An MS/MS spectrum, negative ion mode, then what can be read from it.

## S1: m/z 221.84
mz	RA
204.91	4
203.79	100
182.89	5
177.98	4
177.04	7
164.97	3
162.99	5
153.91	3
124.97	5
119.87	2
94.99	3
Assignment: Reads as inorganic or metal-containing ion. Confidence 0.65. Retention 3600 s. Energy setting: 35.

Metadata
Listed for the study as a whole: food metagenome, blank sample
MS platform: LTQ-FT (Thermo Fisher Scientific)
Sample: organism: food metagenome; food: Pork sausage Vienna
Study: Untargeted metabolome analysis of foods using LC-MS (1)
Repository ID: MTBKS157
